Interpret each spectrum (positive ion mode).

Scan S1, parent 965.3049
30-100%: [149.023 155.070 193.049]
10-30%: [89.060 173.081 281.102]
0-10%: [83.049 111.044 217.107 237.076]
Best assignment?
Small ions: 155.070 C8H11O3+, 111.044 C6H7O2+, 89.060 C4H9O2+, 83.049 C5H7O+. Often a marker: 89.060 (polyethylene glycol unit); isomers are possible. RT = 324 s

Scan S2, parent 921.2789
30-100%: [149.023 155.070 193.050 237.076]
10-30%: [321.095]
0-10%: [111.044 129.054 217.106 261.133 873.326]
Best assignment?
Small ions: 155.070 C8H11O3+, 111.044 C6H7O2+. RT = 324 s

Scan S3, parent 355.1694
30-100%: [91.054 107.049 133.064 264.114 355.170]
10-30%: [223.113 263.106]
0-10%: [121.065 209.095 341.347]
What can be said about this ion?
Small ions: 121.065 C8H9O+, 107.049 C7H7O+, 91.054 C7H7+. Often a marker: 91.054 (benzyl or tropylium); isomers are possible. RT = 324 s

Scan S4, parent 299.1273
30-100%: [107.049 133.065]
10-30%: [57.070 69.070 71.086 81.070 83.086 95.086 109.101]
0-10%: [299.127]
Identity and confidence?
[M+H]+ of C18H18O4, probably Enterolactone, O=C1OCC(Cc2cccc(O)c2)C1Cc1cccc(O)c1. (p = 0.86). RT = 326 s.
Fragment ions: 57.070 C4H9+; 69.070 C5H9+; 71.086 C5H11+; 81.070 C6H9+; 83.086 C6H11+; 95.086 C7H11+; 107.049 C7H7O+ (*Cc1cccc(O)c1); 109.101 C8H13+; 133.065 C9H9O+; 299.127 precursor
Chance of each structure for C18H18O4 [M+H]+: Enterolactone, O=C1OCC(Cc2cccc(O)c2)C1Cc1cccc(O)c1, p=86%; none of these, p=14%

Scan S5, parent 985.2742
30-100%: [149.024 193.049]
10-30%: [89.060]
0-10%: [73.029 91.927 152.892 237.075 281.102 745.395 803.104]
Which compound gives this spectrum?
Small ions: 89.060 C4H9O2+, 73.029 C3H5O2+. Often a marker: 89.060 (polyethylene glycol unit); isomers are possible. RT = 333 s

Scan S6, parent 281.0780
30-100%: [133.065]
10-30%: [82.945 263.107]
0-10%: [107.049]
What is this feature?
Tentative composition C15H14NaO4+. (p = 0.71). RT = 341 s.
Fragment ions: 107.049 C7H7O+; 133.065 C9H9O+

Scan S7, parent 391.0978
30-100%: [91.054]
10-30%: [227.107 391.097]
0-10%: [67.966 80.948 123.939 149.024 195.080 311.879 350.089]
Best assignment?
Tentative formulas, best first: C20H21Cl2N2O2+ (71% of fragment height). Small ions: 91.054 C7H7+. Often a marker: 91.054 (benzyl or tropylium); isomers are possible. RT = 345 s

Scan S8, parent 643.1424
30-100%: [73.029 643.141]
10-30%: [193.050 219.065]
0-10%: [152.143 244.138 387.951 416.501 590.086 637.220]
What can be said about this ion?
Small ions: 152.143 C10H18N+, 73.029 C3H5O2+. RT = 349 s

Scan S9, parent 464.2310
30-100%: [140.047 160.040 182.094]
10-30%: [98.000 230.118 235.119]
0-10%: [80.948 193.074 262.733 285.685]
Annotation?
Tentative formulas, best first: C21H38NO8S+ (73% of fragment height). If C21H38NO8S+: main product ions: 235.119 C10H19O6+, 230.118 C14H16NO2+, 160.040 C9H6NO2+. RT = 358 s

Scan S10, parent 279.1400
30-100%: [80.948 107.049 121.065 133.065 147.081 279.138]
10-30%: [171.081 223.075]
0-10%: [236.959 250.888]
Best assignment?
Small ions: 121.065 C8H9O+, 107.049 C7H7O+. RT = 365 s

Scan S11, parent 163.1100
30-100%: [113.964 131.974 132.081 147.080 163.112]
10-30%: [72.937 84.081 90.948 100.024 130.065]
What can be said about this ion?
Small ions: 132.081 C9H10N+, 84.081 C5H10N+. RT = 365 s

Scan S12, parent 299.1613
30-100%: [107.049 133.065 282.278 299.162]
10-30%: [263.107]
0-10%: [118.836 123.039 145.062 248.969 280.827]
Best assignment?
Tentative composition C17H24NaO3+. (p = 0.61). RT = 368 s.
Fragment ions: 107.049 C7H7O+; 133.065 C9H9O+; 145.062 C8H10NaO+; 299.162 precursor

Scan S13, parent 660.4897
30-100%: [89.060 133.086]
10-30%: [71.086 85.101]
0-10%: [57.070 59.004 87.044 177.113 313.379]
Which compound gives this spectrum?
Tentatively CCCCCCCCCCOCCOCCOCCOCCOCCOCCOCCOCCOCCOCCOCCO or a related isomer (C32H66O12, [M+NH4]+). Likely class: Organooxygen compounds. (p = 0.61). RT = 376 s.
Fragment ions: 57.070 C4H9+; 71.086 C5H11+; 85.101 C6H13+; 87.044 C4H7O2+; 89.060 C4H9O2+; 133.086 C6H13O3+; 177.113 C8H17O4+
Chance of each structure for C32H66O12 [M+NH4]+: CCCCCCCCCCOCCOCCOCCOCCOCCOCCOCCOCCOCCOCCOCCO, p=61%; none of these, p=39%

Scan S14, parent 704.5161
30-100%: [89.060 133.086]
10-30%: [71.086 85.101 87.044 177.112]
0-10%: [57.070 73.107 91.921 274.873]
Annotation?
Tentatively CCCCCCCCCCOCCOCCOCCOCCOCCOCCOCCOCCOCCOCCOCCOCCO or a related isomer (C34H70O13, [M+NH4]+). (p = 0.56). RT = 376 s.
Fragment ions: 57.070 C4H9+; 71.086 C5H11+; 85.101 C6H13+; 87.044 C4H7O2+; 89.060 C4H9O2+; 133.086 C6H13O3+; 177.112 C8H17O4+
Chance of each structure for C34H70O13 [M+NH4]+: CCCCCCCCCCOCCOCCOCCOCCOCCOCCOCCOCCOCCOCCOCCOCCO, p=56%; none of these, p=44%

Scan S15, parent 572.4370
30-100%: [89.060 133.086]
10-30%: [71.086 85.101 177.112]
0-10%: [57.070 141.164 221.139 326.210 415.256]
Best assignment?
Tentatively CCCCCCCCCCOCCOCCOCCOCCOCCOCCOCCOCCOCCO or a related isomer (C28H58O10, [M+NH4]+). Likely class: Organooxygen compounds. (p = 0.52). RT = 376 s.
Fragment ions: 57.070 C4H9+; 71.086 C5H11+; 85.101 C6H13+; 89.060 C4H9O2+; 133.086 C6H13O3+; 141.164 C10H21+; 177.112 C8H17O4+; 221.139 C10H21O5+; 415.256 C18H39O10+
Chance of each structure for C28H58O10 [M+NH4]+: CCCCCCCCCCOCCOCCOCCOCCOCCOCCOCCOCCOCCO, p=52%; CC(C)CCCCCCCOCCOCCOCCOCCOCCOCCOCCOCCOCCO, p=4%; none of these, p=44%

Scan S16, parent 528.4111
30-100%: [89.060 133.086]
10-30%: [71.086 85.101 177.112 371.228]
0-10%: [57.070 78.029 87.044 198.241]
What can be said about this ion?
Likely CCCCCCCCCCOCCOCCOCCOCCOCCOCCOCCOCCO or a close isomer (C26H54O9, [M+NH4]+). (p = 0.70). RT = 377 s.
Fragment ions: 57.070 C4H9+; 71.086 C5H11+; 85.101 C6H13+; 87.044 C4H7O2+; 89.060 C4H9O2+; 133.086 C6H13O3+; 177.112 C8H17O4+; 371.228 C16H35O9+
Chance of each structure for C26H54O9 [M+NH4]+: CCCCCCCCCCOCCOCCOCCOCCOCCOCCOCCOCCO, p=70%; none of these, p=30%

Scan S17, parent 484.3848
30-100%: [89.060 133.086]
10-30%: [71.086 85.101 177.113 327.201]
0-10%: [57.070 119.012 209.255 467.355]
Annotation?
Tentatively CCCCCCCCCCOCCOCCOCCOCCOCCOCCOCCO or a related isomer (C24H50O8, [M+NH4]+). (p = 0.66). RT = 377 s.
Fragment ions: 57.070 C4H9+; 71.086 C5H11+; 85.101 C6H13+; 89.060 C4H9O2+; 133.086 C6H13O3+; 177.113 C8H17O4+; 327.201 C14H31O8+
Chance of each structure for C24H50O8 [M+NH4]+: CCCCCCCCCCOCCOCCOCCOCCOCCOCCOCCO, p=66%; none of these, p=34%

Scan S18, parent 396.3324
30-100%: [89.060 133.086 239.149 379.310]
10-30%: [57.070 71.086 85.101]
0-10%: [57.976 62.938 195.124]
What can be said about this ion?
Tentatively 2-[2-[2-[2-(2-decoxyethoxy)ethoxy]ethoxy]ethoxy]ethanol, CCCCCCCCCCOCCOCCOCCOCCOCCO or a related isomer (C20H42O6, [M+NH4]+). (p = 0.51). RT = 378 s.
Fragment ions: 57.070 C4H9+; 71.086 C5H11+; 85.101 C6H13+; 89.060 C4H9O2+; 133.086 C6H13O3+; 239.149 C10H23O6+
Chance of each structure for C20H42O6 [M+NH4]+: 2-[2-[2-[2-(2-decoxyethoxy)ethoxy]ethoxy]ethoxy]ethanol, CCCCCCCCCCOCCOCCOCCOCCOCCO, p=51%; CCCCC(C)CCCCOCCOCCOCCOCCOCCO, p=6%; CCCCCCC(C)CCOCCOCCOCCOCCOCCO, p=5%; CC(C)CCCCCCCOCCOCCOCCOCCOCCO, p=4%; CCCCCC(C)CCCOCCOCCOCCOCCOCCO, p=4%; none of these, p=30%

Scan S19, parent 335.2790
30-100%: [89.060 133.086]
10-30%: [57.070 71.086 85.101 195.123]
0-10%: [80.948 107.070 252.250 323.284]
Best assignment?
Tentatively 2-[2-[2-(2-decoxyethoxy)ethoxy]ethoxy]ethanol, CCCCCCCCCCOCCOCCOCCOCCO or a related isomer (C18H38O5, [M+H]+). (p = 0.69). RT = 378 s.
Fragment ions: 57.070 C4H9+; 71.086 C5H11+; 85.101 C6H13+; 107.070 C4H11O3+; 195.123 C8H19O5+
Chance of each structure for C18H38O5 [M+H]+: 2-[2-[2-(2-decoxyethoxy)ethoxy]ethoxy]ethanol, CCCCCCCCCCOCCOCCOCCOCCO, p=69%; none of these, p=31%

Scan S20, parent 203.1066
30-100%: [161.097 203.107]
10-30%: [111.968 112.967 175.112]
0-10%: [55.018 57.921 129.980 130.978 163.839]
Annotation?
Composition C13H15O2+; not identified further. This scan alone may not settle the call. (p = 0.97). RT = 384 s.
Fragment ions: 161.097 C11H13O+ loss of C2H2O; 175.112 C12H15O+ loss of CO; 203.107 precursor

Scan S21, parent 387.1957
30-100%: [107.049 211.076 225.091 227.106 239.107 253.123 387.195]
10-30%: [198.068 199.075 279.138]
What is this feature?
Tentative formulas, best first: C26H27O3+ (82% of fragment height). If C26H27O3+: fragments: 279.138 C19H19O2+, 253.123 C17H17O2+, 239.107 C16H15O2+, 227.106 C15H15O2+, 225.091 C15H13O2+, 211.076 C14H11O2+, 199.075 C13H11O2+, 107.049 C7H7O+. RT = 385 s

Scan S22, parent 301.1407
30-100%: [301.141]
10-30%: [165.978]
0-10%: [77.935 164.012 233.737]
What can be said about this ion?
Tentative composition C16H22NaO4+. RT = 402 s

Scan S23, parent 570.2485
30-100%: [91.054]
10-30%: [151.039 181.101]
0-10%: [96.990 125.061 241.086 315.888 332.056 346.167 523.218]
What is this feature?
Tentative composition C34H36NO7+. (p = 0.51). RT = 405 s.
Fragment ions: 91.054 C7H7+; 151.039 C8H7O3+; 181.101 C14H13+; 241.086 C15H13O3+; 332.056 C19H10NO5+

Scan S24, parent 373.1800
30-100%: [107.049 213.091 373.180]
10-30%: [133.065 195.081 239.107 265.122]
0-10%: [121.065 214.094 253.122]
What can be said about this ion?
Tentative composition C25H25O3+. (p = 0.61). RT = 407 s.
Fragment ions: 107.049 C7H7O+; 121.065 C8H9O+; 133.065 C9H9O+; 195.081 C14H11O+; 213.091 C14H13O2+; 239.107 C16H15O2+; 253.122 C17H17O2+; 265.122 C18H17O2+; 373.180 precursor

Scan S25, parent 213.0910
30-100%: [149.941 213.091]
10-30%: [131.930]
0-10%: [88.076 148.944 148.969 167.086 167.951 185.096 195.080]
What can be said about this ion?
Tentative composition C14H13O2+. The call may need more than this one scan. RT = 407 s

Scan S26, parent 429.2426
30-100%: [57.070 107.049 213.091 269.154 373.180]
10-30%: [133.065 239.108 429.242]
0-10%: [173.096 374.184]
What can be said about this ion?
Tentative formulas, best first: C29H33O3+ (78% of fragment height). If C29H33O3+: fragment formulas: 373.180 C25H25O3+, 269.154 C18H21O2+, 239.108 C16H15O2+, 213.091 C14H13O2+, 173.096 C12H13O+, 133.065 C9H9O+, 107.049 C7H7O+, 57.070 C4H9+. Precursor loses C4H8 to 373.180. RT = 407 s

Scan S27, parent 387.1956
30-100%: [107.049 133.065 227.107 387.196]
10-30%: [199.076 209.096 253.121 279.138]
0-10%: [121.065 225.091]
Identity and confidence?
Tentative formulas, best first: C26H27O3+ (82% of fragment height). If C26H27O3+: assigned ions: 279.138 C19H19O2+, 227.107 C15H15O2+, 225.091 C15H13O2+, 209.096 C15H13O+, 199.076 C13H11O2+, 133.065 C9H9O+, 121.065 C8H9O+, 107.049 C7H7O+. RT = 416 s

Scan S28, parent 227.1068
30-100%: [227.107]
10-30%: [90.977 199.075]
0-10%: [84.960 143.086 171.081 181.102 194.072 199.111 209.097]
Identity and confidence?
Composition C15H15O2+; not identified further. (p = 0.94). RT = 417 s.
Fragment ions: 143.086 C11H11+ loss of C4H4O2; 171.081 C12H11O+ loss of C3H4O; 199.075 C13H11O2+ loss of C2H4; 199.111 C14H15O+ loss of CO; 209.097 C15H13O+ loss of H2O; 227.107 precursor

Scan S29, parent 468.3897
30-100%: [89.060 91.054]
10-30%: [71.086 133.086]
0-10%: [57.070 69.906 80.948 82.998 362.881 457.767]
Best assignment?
Likely formula C24H50O7 ([M+NH4]+, ion C24H54NO7+). This scan alone may not settle the call. (p = 0.88). RT = 426 s.
Fragment ions: 57.070 C4H9+; 71.086 C5H11+; 82.998 H3O5+; 91.054 C7H7+
Chance of each structure for C24H50O7 [M+NH4]+: Hexaethylene glycol monododecyl ether, CCCCCCCCCCCCOCCOCCOCCOCCOCCOCCO, p=45%; none of these, p=55%

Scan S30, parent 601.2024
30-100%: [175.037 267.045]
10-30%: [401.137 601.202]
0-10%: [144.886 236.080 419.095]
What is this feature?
Tentative formulas, best first: C32H34NaO10+ (94% of fragment height). RT = 426 s

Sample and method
MS platform: Q Exactive
Preparation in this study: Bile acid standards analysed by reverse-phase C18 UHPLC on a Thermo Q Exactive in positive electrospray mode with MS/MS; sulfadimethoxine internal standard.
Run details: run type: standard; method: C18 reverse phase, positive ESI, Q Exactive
Title: ONR Primary Bile acids
Tags: GNPS, Metabolomics, Bile acids
Accession: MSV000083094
